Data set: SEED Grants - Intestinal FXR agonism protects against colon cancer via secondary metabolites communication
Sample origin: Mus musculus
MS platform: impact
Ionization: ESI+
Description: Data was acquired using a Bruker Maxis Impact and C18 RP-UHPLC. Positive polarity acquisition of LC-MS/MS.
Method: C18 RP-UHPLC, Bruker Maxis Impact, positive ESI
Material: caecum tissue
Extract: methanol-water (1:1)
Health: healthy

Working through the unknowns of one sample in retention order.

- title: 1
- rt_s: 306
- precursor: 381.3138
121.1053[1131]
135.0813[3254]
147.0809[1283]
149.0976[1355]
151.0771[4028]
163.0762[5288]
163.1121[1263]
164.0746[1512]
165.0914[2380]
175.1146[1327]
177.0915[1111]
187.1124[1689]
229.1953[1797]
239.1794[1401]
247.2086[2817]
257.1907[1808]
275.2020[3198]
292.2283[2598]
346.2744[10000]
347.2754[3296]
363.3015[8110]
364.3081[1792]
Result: Ion formula probably C22H41N2O3+. (p = 0.55).
Peak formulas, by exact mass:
  363.3015 C22H39N2O2+ (H2O lost)
  346.2744 C22H36NO2+ (H2O + NH3 lost)
  292.2283 C18H30NO2+ (C4H11NO lost)
  247.2086 C17H27O+
  187.1124 C13H15O+
  177.0915 C11H13O2+
  165.0914 C10H13O2+
  163.1121 C11H15O+
  163.0762 C10H11O2+
  151.0771 C9H11O2+
  149.0976 C10H13O+
  147.0809 C10H11O+
  135.0813 C9H11O+

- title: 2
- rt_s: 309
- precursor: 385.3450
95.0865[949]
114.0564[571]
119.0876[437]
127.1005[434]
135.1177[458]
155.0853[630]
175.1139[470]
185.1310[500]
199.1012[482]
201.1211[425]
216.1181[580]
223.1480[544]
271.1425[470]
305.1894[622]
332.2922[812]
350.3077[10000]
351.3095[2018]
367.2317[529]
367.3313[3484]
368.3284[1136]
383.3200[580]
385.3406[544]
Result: Ion formula probably C22H45N2O3+. This scan alone may not settle the call. (p = 0.84).
Peak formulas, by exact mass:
  385.3406 C22H45N2O3+ precursor
  367.3313 C22H43N2O2+ (H2O lost)
  350.3077 C22H40NO2+ (H2O + NH3 lost)
  175.1139 C12H15O+
  155.0853 C12H11+
  135.1177 C10H15+
  114.0564 C5H8NO2+
  95.0865 C7H11+

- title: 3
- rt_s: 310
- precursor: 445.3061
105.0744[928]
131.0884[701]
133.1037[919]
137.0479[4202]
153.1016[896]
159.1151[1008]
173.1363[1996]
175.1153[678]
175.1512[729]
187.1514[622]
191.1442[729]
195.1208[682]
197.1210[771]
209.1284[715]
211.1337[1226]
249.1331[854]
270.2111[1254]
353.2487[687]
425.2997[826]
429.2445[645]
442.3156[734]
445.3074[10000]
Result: Precursor loses HF to 425.2997. Formula: undetermined. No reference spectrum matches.

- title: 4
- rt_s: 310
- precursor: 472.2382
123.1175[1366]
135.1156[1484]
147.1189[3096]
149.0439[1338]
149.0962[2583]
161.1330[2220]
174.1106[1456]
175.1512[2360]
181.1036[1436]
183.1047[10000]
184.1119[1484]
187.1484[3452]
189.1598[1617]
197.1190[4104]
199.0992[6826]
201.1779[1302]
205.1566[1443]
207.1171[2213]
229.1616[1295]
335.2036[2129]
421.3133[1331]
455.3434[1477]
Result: Small ions: 161.1330 C12H17+, 123.1175 C9H15+. Formula: undetermined. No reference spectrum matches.

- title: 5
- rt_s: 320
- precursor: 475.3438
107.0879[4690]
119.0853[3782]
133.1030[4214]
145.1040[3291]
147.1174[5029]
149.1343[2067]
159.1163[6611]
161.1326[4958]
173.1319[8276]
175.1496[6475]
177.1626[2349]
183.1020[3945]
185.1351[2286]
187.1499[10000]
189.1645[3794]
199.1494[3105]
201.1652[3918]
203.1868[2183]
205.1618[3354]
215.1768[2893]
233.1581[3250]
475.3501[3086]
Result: Ion C29H47O5+, likely [M+H]+ of C29H46O5; structure open. (p = 0.85).
Peak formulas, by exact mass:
  201.1652 C15H21+
  199.1494 C15H19+
  189.1645 C14H21+
  187.1499 C14H19+
  183.1020 C10H15O3+
  177.1626 C13H21+
  175.1496 C13H19+
  173.1319 C13H17+
  161.1326 C12H17+
  159.1163 C12H15+
  149.1343 C11H17+
  147.1174 C11H15+
  133.1030 C10H13+
  119.0853 C9H11+

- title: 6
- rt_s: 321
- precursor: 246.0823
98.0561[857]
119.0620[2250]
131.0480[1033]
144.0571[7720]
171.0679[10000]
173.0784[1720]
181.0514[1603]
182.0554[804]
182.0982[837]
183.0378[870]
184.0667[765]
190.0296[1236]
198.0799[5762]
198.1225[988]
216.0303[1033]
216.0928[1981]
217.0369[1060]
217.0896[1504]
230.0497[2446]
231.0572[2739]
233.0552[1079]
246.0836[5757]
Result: Ion formula probably C11H12N5S+. (p = 0.54).
Peak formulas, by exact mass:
  246.0836 C11H12N5S+ precursor
  230.0497 C10H8N5S+ (CH4 lost)
  171.0679 C9H7N4+ (C2H5NS lost)
  144.0571 C8H6N3+
  119.0620 C7H7N2+

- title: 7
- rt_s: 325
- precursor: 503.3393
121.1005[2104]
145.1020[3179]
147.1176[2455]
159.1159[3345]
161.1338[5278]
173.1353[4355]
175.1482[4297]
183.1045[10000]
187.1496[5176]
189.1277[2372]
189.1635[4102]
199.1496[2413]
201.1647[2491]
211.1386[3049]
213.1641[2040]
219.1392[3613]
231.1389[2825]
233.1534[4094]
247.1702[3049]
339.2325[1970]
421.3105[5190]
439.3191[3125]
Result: Ion C30H47O6+, likely [M+H]+ of C30H46O6; structure open. (p = 0.82).
Chance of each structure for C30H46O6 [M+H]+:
  ilexgeninA, CC1CCC2(C(=O)O)CCC3(C)C(=CCC4C5(C)CCC(O)C(C)(C(=O)O)C5CCC43C)C2C1(C)O 0.20
  Medicagenic acid, CC1(C)CCC2(C(=O)O)CCC3(C)C(=CCC4C5(C)CC(O)C(O)C(C)(C(=O)O)C5CCC43C)C2C1 0.05
  other 0.75
Peak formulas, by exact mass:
  439.3191 C29H43O3+ (CH2O2 + H2O lost)
  421.3105 C29H41O2+ (CH6O4 lost)
  339.2325 C23H31O2+
  247.1702 C16H23O2+
  233.1534 C15H21O2+
  231.1389 C15H19O2+
  219.1392 C14H19O2+
  213.1641 C16H21+
  201.1647 C15H21+
  199.1496 C15H19+
  189.1635 C14H21+
  189.1277 C13H17O+
  187.1496 C14H19+
  175.1482 C13H19+
  161.1338 C12H17+
  159.1159 C12H15+
  147.1176 C11H15+
  145.1020 C11H13+
  121.1005 C9H13+

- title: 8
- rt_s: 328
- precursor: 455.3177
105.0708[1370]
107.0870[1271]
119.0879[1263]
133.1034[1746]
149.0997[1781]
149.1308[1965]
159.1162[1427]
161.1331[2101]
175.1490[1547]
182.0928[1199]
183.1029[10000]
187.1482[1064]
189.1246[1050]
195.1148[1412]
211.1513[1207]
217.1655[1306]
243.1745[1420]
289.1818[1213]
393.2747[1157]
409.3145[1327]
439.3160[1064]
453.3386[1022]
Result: Ion formula probably C29H43O4+. (p = 0.52).
Peak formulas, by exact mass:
  409.3145 C28H41O2+ (CH2O2 lost)
  289.1818 C18H25O3+
  243.1745 C17H23O+
  187.1482 C14H19+
  183.1029 C10H15O3+
  175.1490 C13H19+
  161.1331 C12H17+
  159.1162 C12H15+
  107.0870 C8H11+
  105.0708 C8H9+

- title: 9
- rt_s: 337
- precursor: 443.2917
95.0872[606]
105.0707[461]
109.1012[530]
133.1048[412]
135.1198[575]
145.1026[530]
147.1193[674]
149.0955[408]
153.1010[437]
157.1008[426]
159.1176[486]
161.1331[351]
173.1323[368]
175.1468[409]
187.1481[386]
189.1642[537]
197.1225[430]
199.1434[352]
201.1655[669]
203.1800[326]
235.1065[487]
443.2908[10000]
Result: Ion formula probably C24H40N2NaO4+. Another ion of the same compound would help confirm this. (p = 0.54).
Peak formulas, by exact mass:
  443.2908 C24H40N2NaO4+ precursor
  203.1800 C15H23+
  201.1655 C15H21+
  189.1642 C14H21+
  173.1323 C13H17+
  161.1331 C12H17+
  159.1176 C12H15+
  157.1008 C12H13+
  153.1010 C6H14N2NaO+
  145.1026 C11H13+
  109.1012 C8H13+
  105.0707 C8H9+
  95.0872 C7H11+

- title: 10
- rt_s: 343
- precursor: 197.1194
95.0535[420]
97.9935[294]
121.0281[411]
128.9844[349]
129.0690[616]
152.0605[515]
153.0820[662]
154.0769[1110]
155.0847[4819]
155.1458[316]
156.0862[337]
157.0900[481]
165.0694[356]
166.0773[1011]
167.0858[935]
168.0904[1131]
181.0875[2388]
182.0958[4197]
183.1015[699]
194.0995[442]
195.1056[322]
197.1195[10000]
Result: Ion formula probably C11H17O3+. May be an in-source fragment.

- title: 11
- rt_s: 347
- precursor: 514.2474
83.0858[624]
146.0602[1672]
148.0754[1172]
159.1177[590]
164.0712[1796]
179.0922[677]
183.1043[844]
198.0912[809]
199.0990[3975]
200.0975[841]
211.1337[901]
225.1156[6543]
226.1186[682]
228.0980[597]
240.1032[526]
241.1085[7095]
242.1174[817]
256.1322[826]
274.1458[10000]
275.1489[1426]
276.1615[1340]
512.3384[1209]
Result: Small ions: 159.1177 C12H15+, 83.0858 C6H11+. Tentative formulas, best first: C28H36NO8+, score 0.27. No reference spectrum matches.

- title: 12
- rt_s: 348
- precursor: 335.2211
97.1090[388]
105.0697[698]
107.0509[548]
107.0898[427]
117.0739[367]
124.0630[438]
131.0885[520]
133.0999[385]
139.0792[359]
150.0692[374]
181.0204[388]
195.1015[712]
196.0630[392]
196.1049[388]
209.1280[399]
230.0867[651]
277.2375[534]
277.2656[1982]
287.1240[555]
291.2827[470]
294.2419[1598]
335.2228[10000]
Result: Ion formula probably C20H31O4+. This scan alone may not settle the call.

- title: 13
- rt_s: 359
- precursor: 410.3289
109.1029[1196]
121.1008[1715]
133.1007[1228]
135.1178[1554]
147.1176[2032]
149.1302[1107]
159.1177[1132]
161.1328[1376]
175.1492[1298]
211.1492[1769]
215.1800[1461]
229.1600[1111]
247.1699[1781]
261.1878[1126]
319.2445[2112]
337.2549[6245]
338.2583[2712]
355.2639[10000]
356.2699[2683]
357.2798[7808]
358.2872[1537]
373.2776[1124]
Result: Composition C24H44NO4+; not identified further. (p = 1.00).
Peak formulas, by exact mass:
  357.2798 C24H37O2+ (2 H2O + NH3 lost)
  215.1800 C16H23+
  211.1492 C16H19+
  175.1492 C13H19+
  161.1328 C12H17+
  159.1177 C12H15+
  147.1176 C11H15+
  135.1178 C10H15+
  133.1007 C10H13+
  121.1008 C9H13+
  109.1029 C8H13+

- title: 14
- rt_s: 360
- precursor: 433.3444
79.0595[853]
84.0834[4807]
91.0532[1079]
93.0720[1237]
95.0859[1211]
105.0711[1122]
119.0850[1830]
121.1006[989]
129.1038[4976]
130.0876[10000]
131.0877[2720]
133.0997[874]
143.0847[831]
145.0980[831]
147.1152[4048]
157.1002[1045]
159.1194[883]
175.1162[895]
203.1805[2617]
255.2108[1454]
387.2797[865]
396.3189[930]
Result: Small ions: 129.1038 C6H13N2O+, 105.0711 C8H9+, 95.0859 C7H11+. Formula: undetermined. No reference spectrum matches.

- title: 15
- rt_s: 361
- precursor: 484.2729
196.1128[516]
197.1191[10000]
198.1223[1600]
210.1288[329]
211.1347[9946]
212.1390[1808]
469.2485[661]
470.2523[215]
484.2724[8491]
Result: Ion formula probably C21H43NO9P+. This scan alone may not settle the call. (p = 0.68).
Peak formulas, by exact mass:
  484.2724 C21H43NO9P+ precursor
  211.1347 C12H19O3+
  197.1191 C11H17O3+
  196.1128 C14H14N+
